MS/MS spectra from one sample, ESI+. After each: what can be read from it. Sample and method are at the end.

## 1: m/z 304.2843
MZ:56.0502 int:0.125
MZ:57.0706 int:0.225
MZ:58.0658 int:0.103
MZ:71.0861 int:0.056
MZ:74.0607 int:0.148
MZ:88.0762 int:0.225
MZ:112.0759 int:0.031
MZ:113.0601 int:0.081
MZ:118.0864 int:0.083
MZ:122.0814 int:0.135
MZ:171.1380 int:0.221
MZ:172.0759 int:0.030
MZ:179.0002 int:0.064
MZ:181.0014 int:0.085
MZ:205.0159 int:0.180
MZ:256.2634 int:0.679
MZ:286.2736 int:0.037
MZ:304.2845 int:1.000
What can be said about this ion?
[M+H]+ of C17H37NO3; a weak lead is N,N-bis(2-hydroxyethyl)tridecan-1-amine oxide, CCCCCCCCCCCCC[N+]([O-])(CCO)CCO or something close to it. Class: Organonitrogen compounds. Estimated probability 0.52. Retention 7.9 min.
Assigned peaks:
56.0502 C3H6N+
57.0706 C4H9+
58.0658 C3H8N+
71.0861 C5H11+
74.0607 C3H8NO+
88.0762 C4H10NO+
112.0759 C6H10NO+
113.0601 C6H9O2+
118.0864 C5H12NO2+
122.0814 C4H12NO3+
256.2634 C16H34NO+
304.2845 C17H38NO3+ (precursor)
Candidates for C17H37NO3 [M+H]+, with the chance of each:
N,N-bis(2-hydroxyethyl)tridecan-1-amine oxide, CCCCCCCCCCCCC[N+]([O-])(CCO)CCO (0.52)
other (0.48)

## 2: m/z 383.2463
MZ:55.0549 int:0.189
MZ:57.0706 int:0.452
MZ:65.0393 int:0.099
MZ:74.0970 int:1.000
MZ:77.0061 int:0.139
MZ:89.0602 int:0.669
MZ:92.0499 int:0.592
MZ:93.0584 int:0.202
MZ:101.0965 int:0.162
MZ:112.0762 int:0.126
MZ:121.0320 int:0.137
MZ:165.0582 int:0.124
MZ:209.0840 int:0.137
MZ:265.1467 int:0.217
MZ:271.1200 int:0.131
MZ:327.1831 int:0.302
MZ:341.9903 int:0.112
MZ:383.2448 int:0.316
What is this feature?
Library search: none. No formula scored well. Low-mass fragments fit 112.0762 C6H10NO+, 101.0965 C6H13O+, 92.0499 C6H6N+, 89.0602 C4H9O2+, 74.0970 C4H12N+. Retention 7.7 min.

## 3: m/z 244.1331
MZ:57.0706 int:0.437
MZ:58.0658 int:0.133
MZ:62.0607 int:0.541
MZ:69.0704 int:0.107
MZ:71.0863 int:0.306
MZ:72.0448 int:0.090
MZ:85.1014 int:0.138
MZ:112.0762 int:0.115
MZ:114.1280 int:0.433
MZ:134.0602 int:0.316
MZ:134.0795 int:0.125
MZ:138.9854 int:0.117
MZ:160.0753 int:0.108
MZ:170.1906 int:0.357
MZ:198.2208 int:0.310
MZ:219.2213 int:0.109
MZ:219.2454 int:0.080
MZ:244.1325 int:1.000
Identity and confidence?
Ion formula probably C15H18NO2+. Estimated probability 0.81. Retention 7.5 min.
Assigned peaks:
57.0706 C4H9+
58.0658 C3H8N+
62.0607 C2H8NO+
69.0704 C5H9+
71.0863 C5H11+
72.0448 C3H6NO+
85.1014 C6H13+
112.0762 C6H10NO+
134.0602 C8H8NO+
160.0753 C10H10NO+
244.1325 C15H18NO2+ (precursor)

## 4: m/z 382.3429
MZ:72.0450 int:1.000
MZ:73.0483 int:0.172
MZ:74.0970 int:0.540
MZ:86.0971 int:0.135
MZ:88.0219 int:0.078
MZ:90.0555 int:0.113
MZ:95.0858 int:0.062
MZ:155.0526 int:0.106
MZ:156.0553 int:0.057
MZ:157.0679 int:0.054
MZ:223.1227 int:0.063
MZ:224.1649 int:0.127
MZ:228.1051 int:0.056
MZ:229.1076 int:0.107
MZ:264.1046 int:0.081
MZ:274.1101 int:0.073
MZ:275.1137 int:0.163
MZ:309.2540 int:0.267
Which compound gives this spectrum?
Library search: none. Formula candidates: C22H44N3O2+ (52% of fragment height). If right, neutral C22H43N3O2, [M+H]+. If C22H44N3O2+: peaks explained: 309.2540 C18H33N2O2+, 224.1649 C13H22NO2+, 95.0858 C7H11+, 90.0555 C3H8NO2+, 86.0971 C5H12N+, 74.0970 C4H12N+, 72.0450 C3H6NO+. Retention 7.4 min.

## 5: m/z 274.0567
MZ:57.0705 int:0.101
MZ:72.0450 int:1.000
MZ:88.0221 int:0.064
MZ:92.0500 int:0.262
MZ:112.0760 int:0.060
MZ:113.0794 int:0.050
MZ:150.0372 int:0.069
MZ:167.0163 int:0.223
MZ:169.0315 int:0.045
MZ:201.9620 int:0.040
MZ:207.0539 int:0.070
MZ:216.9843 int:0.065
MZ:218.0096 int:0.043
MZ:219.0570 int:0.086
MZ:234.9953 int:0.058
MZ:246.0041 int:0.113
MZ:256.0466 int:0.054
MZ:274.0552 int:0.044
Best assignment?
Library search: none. Formula candidates: C11H16NO3S2+ (52% of fragment height). If right, neutral C11H15NO3S2, [M+H]+. If C11H16NO3S2+: fragments: 256.0466 C11H14NO2S2+, 169.0315 C8H9O2S+, 167.0163 C8H7O2S+, 150.0372 C8H8NS+, 112.0760 C6H10NO+, 92.0500 C6H6N+, 88.0221 C3H6NS+, 72.0450 C3H6NO+, 57.0705 C4H9+. Retention 7.8 min.

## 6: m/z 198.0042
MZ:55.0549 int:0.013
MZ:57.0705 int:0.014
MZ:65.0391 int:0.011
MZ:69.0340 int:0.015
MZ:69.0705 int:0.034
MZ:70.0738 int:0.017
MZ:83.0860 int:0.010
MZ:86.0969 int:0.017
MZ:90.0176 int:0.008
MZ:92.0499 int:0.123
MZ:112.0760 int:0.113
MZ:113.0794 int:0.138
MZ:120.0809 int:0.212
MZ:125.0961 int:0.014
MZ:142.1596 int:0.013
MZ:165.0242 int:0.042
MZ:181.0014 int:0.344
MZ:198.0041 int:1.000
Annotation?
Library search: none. No formula scored well. Retention 8.0 min.

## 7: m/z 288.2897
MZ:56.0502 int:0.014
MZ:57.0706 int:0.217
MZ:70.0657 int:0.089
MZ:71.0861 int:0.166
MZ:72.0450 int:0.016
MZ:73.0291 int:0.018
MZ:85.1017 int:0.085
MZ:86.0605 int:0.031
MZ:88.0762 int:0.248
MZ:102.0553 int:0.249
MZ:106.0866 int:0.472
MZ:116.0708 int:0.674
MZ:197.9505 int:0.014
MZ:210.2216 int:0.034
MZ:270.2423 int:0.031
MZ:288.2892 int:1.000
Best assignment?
Composition C17H38NO2+; not identified further. Estimated probability 0.92. Retention 7.4 min.
Assigned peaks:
57.0706 C4H9+
71.0861 C5H11+
85.1017 C6H13+
210.2216 C14H28N+
288.2892 C17H38NO2+ (precursor)

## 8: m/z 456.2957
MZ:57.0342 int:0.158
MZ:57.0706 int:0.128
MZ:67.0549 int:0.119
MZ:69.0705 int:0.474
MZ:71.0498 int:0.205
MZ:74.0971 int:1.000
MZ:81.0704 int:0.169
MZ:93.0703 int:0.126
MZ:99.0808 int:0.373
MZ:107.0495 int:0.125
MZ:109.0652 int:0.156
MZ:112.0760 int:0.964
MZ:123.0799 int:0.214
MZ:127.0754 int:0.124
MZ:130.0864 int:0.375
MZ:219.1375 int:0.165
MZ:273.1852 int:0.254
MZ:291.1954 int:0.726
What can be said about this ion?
Ion formula probably C24H42NO7+. Estimated probability 0.72. Retention 8.0 min.
Assigned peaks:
57.0342 C3H5O+
57.0706 C4H9+
67.0549 C5H7+
69.0705 C5H9+
71.0498 C4H7O+
74.0971 C4H12N+
81.0704 C6H9+
93.0703 C7H9+
99.0808 C6H11O+
107.0495 C7H7O+
109.0652 C7H9O+
112.0760 C6H10NO+
123.0799 C8H11O+
127.0754 C7H11O2+
130.0864 C6H12NO2+
291.1954 C18H27O3+

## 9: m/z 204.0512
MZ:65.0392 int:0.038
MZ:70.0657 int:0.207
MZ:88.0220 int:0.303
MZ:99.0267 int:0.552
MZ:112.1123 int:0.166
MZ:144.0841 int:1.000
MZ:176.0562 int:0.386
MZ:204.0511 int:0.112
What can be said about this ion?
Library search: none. No formula scored well. Precursor loses CO to 176.0562. Low-mass fragments fit 70.0657 C4H8N+. Retention 7.6 min.

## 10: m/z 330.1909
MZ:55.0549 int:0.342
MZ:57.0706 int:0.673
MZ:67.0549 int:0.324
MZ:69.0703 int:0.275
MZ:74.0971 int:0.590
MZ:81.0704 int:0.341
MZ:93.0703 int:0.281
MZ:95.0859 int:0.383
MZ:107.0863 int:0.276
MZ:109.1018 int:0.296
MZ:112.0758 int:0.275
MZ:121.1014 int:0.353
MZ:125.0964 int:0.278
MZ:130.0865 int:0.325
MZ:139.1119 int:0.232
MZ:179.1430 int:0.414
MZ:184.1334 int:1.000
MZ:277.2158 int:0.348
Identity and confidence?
Ion formula probably C16H28NO6+. Estimated probability 0.62. Retention 7.6 min.
Assigned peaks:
55.0549 C4H7+
57.0706 C4H9+
67.0549 C5H7+
69.0703 C5H9+
74.0971 C4H12N+
81.0704 C6H9+
93.0703 C7H9+
95.0859 C7H11+
107.0863 C8H11+
109.1018 C8H13+
112.0758 C6H10NO+
121.1014 C9H13+
125.0964 C8H13O+
130.0865 C6H12NO2+
139.1119 C9H15O+
179.1430 C12H19O+
184.1334 C10H18NO2+

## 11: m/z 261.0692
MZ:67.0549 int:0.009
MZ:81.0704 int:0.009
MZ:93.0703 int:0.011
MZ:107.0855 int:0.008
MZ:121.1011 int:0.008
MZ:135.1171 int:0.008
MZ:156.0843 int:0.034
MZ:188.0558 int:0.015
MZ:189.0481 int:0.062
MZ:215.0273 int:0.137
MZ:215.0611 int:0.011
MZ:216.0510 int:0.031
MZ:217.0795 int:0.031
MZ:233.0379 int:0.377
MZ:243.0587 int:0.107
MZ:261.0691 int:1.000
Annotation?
Ion C13H13N2O2S+, likely [M+H]+ of C13H12N2O2S; structure open. Estimated probability 0.86. Retention 7.7 min.
Assigned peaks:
189.0481 C10H9N2S+
215.0273 C11H7N2OS+
217.0795 C12H13N2S+
233.0379 C11H9N2O2S+
243.0587 C13H11N2OS+
261.0691 C13H13N2O2S+ (precursor)

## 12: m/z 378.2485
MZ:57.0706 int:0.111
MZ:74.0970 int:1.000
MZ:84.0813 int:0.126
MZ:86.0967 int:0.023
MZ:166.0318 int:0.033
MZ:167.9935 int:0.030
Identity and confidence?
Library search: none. Formula candidates: C18H36NO7+ (65% of fragment height). Low-mass fragments fit 84.0813 C5H10N+, 74.0970 C4H12N+. Retention 8.0 min.

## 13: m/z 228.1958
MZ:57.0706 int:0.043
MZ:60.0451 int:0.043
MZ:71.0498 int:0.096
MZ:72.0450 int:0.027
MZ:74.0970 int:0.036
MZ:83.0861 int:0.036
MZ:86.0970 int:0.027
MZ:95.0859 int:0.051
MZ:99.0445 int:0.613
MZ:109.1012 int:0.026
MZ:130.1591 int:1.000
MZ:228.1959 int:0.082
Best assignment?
Ion C13H26NO2+, likely [M+H]+ of C13H25NO2; structure open. Estimated probability 0.88. Retention 8.0 min.
Assigned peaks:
57.0706 C4H9+
60.0451 C2H6NO+
71.0498 C4H7O+
95.0859 C7H11+
99.0445 C5H7O2+
130.1591 C8H20N+
228.1959 C13H26NO2+ (precursor)
Candidates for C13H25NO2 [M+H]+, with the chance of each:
N-octyl-4-oxopentanamide, CCCCCCCCNC(=O)CCC(C)=O (0.35)
other (0.65)

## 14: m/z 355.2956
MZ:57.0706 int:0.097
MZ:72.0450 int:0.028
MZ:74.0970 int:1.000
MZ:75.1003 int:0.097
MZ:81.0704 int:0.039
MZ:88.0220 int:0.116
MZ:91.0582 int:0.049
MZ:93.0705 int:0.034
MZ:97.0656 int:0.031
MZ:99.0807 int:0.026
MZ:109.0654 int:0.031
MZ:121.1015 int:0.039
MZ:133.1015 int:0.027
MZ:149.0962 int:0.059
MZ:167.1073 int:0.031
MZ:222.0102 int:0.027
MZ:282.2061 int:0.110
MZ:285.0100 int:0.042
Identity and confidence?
Ion formula probably C20H39N2O3+. Estimated probability 0.57. Retention 7.7 min.
Assigned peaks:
57.0706 C4H9+
74.0970 C4H12N+
149.0962 C10H13O+
Candidates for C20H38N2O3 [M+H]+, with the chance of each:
methyl (Z)-14-(butylcarbamoylamino)tetradec-8-enoate, CCCCNC(=O)NCCCCCC=CCCCCCCC(=O)OC (0.29)
other (0.71)

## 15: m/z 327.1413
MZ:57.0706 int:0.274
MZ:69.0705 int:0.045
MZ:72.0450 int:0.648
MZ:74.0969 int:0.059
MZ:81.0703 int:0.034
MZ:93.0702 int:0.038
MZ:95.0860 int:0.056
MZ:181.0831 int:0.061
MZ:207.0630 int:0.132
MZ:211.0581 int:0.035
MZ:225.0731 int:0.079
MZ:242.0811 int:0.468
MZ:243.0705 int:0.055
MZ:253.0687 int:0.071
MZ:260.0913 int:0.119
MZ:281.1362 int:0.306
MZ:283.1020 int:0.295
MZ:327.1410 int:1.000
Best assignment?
Composition C14H24NaO7+; not identified further. Another ion of the same compound would help confirm this. Retention 8.0 min.

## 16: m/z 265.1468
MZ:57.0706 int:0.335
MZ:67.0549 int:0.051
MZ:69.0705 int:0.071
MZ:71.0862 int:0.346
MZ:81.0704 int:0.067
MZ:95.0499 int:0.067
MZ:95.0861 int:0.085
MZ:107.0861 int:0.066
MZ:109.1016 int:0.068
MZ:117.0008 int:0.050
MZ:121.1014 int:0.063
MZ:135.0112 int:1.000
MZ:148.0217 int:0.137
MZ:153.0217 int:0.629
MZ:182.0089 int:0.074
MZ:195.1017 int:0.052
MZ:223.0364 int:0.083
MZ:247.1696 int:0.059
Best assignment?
Ion C12H25O4S+, likely [M+H]+ of C12H24O4S; structure open. Estimated probability 0.90. Retention 7.7 min.
Assigned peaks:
57.0706 C4H9+
67.0549 C5H7+
69.0705 C5H9+
71.0862 C5H11+
81.0704 C6H9+
95.0499 C6H7O+
95.0861 C7H11+
107.0861 C8H11+
109.1016 C8H13+
117.0008 C4H5O2S+
121.1014 C9H13+
135.0112 C4H7O3S+
153.0217 C4H9O4S+

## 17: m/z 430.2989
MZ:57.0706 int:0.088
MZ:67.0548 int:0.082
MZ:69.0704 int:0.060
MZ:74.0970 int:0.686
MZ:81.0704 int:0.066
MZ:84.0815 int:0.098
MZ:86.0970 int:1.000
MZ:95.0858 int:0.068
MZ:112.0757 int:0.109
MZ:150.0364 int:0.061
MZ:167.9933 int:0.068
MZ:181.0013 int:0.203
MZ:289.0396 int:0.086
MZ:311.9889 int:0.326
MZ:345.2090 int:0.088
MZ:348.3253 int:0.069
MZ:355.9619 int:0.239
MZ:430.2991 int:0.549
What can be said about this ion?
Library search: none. No formula scored well. Low-mass fragments fit 112.0757 C6H10NO+, 95.0858 C7H11+, 86.0970 C5H12N+, 81.0704 C6H9+, 74.0970 C4H12N+, 69.0704 C5H9+, 67.0548 C5H7+. Retention 7.8 min.

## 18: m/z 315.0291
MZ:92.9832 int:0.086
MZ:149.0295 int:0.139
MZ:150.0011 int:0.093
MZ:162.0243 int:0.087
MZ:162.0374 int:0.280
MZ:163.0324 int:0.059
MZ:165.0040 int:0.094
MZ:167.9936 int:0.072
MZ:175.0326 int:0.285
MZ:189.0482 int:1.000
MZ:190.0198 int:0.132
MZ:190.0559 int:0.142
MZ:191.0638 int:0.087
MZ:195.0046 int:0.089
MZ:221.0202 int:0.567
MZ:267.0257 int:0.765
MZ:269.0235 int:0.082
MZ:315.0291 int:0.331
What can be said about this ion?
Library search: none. Formula candidates: C11H11N2O7S+ (83% of fragment height). Precursor loses CH4S to 267.0257. Retention 7.5 min.

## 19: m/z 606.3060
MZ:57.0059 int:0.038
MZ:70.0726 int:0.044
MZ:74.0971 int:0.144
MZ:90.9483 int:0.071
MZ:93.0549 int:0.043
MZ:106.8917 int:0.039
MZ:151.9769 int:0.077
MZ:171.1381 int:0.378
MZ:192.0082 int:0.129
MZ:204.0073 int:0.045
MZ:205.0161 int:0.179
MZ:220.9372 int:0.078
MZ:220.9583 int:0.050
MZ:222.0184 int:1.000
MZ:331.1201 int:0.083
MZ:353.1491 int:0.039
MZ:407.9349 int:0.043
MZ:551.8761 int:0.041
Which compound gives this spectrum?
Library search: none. No formula scored well. Low-mass fragments fit 171.1381 C10H19O2+, 74.0971 C4H12N+. Retention 7.9 min.

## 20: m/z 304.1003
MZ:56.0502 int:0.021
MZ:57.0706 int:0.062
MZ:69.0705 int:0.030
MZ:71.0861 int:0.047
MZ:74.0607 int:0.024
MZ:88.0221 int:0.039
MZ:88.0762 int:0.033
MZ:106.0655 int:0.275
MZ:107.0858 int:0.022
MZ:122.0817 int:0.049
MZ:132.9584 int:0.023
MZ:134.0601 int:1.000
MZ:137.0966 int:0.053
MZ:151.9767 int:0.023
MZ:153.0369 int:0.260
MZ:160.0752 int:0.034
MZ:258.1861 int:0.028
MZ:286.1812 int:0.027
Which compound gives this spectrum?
Ion C16H18NO3S+, likely [M+H]+ of C16H17NO3S; structure open. Estimated probability 0.84. Retention 7.4 min.
Assigned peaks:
57.0706 C4H9+
71.0861 C5H11+
106.0655 C7H8N+
122.0817 C4H12NO3+
134.0601 C8H8NO+
137.0966 C9H13O+
153.0369 C8H9OS+

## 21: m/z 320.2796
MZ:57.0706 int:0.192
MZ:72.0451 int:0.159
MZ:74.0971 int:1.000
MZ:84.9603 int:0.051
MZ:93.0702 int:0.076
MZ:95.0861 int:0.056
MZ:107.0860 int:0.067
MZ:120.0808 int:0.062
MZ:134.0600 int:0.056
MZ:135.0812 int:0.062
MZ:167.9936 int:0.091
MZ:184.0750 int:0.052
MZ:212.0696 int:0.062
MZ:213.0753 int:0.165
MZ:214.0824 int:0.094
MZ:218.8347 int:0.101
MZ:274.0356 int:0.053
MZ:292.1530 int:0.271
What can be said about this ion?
Ion formula probably C17H38NO4+. Estimated probability 0.83. Retention 7.7 min.
Assigned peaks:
57.0706 C4H9+
93.0702 C7H9+
95.0861 C7H11+
107.0860 C8H11+
135.0812 C9H11O+

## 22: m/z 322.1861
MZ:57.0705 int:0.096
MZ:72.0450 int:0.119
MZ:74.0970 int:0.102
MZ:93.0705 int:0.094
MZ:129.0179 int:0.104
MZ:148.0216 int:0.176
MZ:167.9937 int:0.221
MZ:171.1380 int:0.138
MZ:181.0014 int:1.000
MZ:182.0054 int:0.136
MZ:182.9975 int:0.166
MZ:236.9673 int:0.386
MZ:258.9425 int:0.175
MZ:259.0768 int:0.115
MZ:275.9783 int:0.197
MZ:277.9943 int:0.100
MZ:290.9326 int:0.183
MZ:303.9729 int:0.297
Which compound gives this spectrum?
Ion formula probably C14H28NO7+. Another ion of the same compound would help confirm this. Some main peaks are unassigned, so the spectrum may be mixed. Retention 7.8 min.

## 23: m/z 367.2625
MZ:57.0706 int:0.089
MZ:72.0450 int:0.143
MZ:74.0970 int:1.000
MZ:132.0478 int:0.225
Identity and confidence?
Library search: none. No formula scored well. Low-mass fragments fit 74.0970 C4H12N+, 72.0450 C3H6NO+. Retention 7.8 min.

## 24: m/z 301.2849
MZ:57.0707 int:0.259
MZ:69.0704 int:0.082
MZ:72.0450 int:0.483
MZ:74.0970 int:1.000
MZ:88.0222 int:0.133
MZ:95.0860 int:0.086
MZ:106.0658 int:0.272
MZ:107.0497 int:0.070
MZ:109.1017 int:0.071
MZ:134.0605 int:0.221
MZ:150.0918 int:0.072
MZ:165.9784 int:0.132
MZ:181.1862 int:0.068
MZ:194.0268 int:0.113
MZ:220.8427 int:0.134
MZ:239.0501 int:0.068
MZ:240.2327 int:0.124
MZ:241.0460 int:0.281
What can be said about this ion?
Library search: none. Formula candidates: C17H37N2O2+ (59% of fragment height). Low-mass fragments fit 95.0860 C7H11+, 74.0970 C4H12N+, 72.0450 C3H6NO+, 69.0704 C5H9+. Retention 7.5 min.

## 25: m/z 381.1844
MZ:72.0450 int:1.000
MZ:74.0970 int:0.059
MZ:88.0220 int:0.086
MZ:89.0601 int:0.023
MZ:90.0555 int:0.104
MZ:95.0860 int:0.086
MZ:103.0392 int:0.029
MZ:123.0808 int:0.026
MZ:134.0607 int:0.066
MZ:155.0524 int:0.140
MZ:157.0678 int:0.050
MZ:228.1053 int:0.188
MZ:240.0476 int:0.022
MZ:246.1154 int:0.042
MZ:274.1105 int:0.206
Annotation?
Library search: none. Formula candidates: C19H29N2O4S+ (73% of fragment height). Low-mass fragments fit 95.0860 C7H11+, 90.0555 C3H8NO2+, 74.0970 C4H12N+, 72.0450 C3H6NO+. Retention 7.5 min.

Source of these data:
MS platform: Q Exactive HF
Preparation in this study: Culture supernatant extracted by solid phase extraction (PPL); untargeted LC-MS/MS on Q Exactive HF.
Run details: material: culture supernatant; extract: solid phase extraction (PPL)
Dataset: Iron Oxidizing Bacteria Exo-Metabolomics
